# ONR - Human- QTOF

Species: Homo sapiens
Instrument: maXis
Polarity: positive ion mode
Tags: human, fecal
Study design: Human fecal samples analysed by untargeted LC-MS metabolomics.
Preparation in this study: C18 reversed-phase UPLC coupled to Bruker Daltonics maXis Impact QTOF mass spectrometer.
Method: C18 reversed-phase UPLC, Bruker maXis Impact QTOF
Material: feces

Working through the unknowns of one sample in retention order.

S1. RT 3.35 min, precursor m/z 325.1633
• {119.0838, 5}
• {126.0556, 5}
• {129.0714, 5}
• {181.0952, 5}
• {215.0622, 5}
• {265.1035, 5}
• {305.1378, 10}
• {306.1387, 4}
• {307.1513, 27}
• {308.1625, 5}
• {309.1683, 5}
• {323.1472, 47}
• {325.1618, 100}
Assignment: Best ion formula, uncertain: C15H26NaO6+. This scan alone may not settle the call.

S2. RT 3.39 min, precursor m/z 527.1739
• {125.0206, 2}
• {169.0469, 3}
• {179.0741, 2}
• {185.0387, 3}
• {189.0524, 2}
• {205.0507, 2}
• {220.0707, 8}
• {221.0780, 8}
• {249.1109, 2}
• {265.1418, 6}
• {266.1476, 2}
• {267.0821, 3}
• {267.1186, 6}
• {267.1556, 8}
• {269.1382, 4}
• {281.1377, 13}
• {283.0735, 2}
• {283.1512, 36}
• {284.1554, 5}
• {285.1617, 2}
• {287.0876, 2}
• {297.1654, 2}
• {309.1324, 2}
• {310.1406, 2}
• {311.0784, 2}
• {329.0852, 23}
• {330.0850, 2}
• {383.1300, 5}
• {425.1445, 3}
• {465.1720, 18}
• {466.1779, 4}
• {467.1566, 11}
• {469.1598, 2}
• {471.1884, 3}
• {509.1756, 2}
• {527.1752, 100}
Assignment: Likely formula C22H32O13 ([M+Na]+, ion C22H32NaO13+). Estimated probability 0.74.
Peaks: 527.1752 precursor; 467.1566 C22H27O11+ loss of H5NaO2; 425.1445 C20H25O10+; 329.0852 C12H18NaO9+; 309.1324 C14H22NaO6+; 283.1512 C13H24NaO5+; 269.1382 C14H21O5+; 265.1418 C13H22NaO4+; 249.1109 C12H18NaO4+; 221.0780 C10H14NaO4+; 220.0707 C10H13NaO4+•; 205.0507 C11H9O4+; 189.0524 C9H10NaO3+; 169.0469 C6H10NaO4+; 125.0206 C4H6NaO3+
Ranked candidates for C22H32O13 [M+Na]+: COc1cc(CC(O)CO)ccc1OC1OC(COC(=O)CC(C)(O)CC(=O)O)C(O)C(O)C1O (in silico) (0.10); other (0.90)

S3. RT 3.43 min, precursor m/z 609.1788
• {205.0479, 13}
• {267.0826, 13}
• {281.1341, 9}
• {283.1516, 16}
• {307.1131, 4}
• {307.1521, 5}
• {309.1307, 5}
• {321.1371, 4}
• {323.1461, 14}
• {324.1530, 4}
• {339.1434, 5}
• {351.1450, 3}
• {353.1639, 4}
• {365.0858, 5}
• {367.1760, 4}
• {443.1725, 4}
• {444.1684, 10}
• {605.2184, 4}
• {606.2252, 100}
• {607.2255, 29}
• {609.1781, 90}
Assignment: Likely formula C26H34O15 ([M+Na]+, ion C26H34NaO15+).

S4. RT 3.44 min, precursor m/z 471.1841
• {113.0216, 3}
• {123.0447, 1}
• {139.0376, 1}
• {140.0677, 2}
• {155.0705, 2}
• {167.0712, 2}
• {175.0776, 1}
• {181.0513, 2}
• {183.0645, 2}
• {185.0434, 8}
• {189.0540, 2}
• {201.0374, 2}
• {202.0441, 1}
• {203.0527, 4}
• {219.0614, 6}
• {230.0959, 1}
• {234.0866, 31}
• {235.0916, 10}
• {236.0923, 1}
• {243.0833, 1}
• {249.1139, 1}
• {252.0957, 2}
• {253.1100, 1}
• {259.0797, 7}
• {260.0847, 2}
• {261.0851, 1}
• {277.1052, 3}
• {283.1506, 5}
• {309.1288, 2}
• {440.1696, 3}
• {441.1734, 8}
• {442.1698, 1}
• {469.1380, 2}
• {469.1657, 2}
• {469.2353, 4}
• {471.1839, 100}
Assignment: Likely formula C20H32O11 ([M+Na]+, ion C20H32NaO11+). This scan alone may not settle the call. Estimated probability 0.87.
Peaks: 471.1839 precursor; 441.1734 C19H30NaO10+ loss of CH2O; 277.1052 C13H18NaO5+; 259.0797 C9H16NaO7+; 234.0866 C11H15NaO4+•; 203.0527 C6H12NaO6+; 201.0374 C6H10NaO6+; 185.0434 C6H10NaO5+; 167.0712 C9H11O3+; 155.0705 C8H11O3+; 113.0216 C3H6NaO3+
Ranked candidates for C20H32O11 [M+Na]+: COc1cc(OC(CO)COC2OC(CO)C(O)C(O)C2O)c(OC)cc1CCCO (0.25); COc1cc(CCCO)cc(OC)c1OC(CO)COC1OC(CO)C(O)C(O)C1O (in silico) (0.11); other (0.64)

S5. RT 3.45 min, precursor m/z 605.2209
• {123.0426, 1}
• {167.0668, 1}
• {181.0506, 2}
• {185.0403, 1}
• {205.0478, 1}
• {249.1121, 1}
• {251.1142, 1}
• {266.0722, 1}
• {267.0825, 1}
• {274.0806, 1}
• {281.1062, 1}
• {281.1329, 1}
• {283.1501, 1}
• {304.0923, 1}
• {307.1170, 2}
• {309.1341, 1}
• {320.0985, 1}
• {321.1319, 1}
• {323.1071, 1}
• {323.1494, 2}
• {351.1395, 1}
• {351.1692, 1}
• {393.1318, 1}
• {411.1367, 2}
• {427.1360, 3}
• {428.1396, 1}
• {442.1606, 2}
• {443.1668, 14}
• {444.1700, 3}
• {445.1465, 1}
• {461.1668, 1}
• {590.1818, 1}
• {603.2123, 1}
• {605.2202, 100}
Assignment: Likely formula C28H38O13 ([M+Na]+, ion C28H38NaO13+).

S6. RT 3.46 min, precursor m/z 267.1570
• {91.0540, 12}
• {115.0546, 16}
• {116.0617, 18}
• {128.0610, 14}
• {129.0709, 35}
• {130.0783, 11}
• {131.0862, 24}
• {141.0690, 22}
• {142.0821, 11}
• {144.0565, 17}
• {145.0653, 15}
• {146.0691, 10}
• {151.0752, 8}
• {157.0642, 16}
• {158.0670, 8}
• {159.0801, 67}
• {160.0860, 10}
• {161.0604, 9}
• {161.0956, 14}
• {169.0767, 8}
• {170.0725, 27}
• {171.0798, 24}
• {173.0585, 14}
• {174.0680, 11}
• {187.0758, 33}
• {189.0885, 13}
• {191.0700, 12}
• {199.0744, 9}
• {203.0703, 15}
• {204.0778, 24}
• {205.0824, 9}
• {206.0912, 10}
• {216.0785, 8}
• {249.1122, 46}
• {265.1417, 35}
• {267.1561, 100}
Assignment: Small ions: 91.0540 C7H7+. Commonly read as 91.0540 (benzyl or tropylium), though other structures fit. No formula scored well. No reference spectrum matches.

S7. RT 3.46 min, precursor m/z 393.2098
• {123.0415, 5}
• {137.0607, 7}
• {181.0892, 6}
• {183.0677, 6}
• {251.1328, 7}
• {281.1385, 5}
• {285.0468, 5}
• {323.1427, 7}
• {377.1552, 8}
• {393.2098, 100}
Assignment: Best ion formula, uncertain: C16H34NaO9+. This ion alone may not settle the call.

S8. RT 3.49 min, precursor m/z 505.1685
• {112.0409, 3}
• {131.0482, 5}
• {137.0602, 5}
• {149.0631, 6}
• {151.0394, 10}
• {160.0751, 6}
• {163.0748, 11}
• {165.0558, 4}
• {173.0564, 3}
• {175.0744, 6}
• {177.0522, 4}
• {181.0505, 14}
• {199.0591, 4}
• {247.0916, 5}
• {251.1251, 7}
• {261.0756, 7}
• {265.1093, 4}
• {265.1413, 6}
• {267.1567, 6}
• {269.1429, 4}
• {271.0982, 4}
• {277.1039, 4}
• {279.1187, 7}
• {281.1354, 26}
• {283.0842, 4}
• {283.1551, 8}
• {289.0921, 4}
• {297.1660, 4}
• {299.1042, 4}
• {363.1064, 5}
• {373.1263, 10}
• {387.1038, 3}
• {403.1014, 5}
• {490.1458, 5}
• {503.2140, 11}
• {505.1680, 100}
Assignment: Best ion formula, uncertain: C23H30NaO11+.
